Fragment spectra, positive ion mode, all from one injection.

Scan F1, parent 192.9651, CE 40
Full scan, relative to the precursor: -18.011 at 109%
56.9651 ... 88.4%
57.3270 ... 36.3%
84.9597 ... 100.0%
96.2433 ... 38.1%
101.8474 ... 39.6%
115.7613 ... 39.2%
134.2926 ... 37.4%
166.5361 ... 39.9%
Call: Probably not a sample metabolite as such: calcium adduct ion, CaC3H5O7+. Eluted at 3.0 min.

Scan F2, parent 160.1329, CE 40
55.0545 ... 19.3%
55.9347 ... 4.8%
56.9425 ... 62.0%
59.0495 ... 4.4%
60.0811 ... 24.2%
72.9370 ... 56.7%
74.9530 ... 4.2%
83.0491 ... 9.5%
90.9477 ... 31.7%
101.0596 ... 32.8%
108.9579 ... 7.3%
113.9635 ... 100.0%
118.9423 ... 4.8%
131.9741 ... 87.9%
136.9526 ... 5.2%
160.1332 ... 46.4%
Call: Tentative composition C8H18NO2+. Much of the strong signal is not assigned to this ion. The spectrum may be mixed. Eluted at 3.0 min.

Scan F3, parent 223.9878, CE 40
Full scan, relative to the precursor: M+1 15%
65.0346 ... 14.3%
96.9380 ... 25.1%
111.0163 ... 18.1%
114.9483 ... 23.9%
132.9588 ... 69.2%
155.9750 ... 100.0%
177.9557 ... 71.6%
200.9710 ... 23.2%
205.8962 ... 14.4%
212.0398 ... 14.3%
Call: Reads as inorganic or metal-containing ion. Eluted at 3.0 min.

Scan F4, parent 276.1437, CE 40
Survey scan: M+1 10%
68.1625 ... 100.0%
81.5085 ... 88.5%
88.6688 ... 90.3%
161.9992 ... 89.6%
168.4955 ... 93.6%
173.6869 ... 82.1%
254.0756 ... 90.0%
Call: The ion is C12H22NO6+. This scan alone may not settle the call. Much of the strong signal is not assigned to this ion. Eluted at 3.0 min.

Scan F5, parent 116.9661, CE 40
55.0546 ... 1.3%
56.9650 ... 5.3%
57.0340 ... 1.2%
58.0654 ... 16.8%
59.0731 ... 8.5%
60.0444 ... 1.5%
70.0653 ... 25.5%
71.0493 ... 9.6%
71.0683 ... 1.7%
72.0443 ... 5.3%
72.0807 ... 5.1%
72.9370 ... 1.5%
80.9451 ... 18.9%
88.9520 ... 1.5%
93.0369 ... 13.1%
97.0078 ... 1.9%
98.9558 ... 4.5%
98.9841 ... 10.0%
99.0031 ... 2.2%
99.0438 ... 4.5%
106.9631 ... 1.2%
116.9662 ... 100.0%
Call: Reads as inorganic or metal-containing ion. This scan alone may not settle the call. Eluted at 3.1 min.

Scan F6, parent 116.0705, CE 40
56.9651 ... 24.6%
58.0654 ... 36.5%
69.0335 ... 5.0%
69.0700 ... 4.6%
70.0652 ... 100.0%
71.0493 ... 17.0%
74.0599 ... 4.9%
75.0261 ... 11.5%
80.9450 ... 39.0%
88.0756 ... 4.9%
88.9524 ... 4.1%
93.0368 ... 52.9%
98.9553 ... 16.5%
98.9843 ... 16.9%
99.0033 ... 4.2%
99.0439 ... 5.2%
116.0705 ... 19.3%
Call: Tentative composition C5H10NO2+. The spectrum may be mixed. Eluted at 3.1 min.

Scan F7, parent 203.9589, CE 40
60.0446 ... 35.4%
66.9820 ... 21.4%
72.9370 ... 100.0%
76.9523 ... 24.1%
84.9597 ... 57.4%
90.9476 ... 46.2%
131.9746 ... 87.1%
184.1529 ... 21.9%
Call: Reads as inorganic or metal-containing ion. The spectrum may be mixed. Eluted at 3.1 min.

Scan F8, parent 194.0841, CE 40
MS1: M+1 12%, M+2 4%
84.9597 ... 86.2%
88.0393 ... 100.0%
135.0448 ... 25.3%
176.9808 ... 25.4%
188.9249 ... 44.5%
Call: Tentative composition C7H16NO3S+. Much of the strong signal is not assigned to this ion. Eluted at 3.1 min.

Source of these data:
Source: Canis lupus familiaris
MS platform: Thermo Q Exactive Orbitrap
Material: serum
Sample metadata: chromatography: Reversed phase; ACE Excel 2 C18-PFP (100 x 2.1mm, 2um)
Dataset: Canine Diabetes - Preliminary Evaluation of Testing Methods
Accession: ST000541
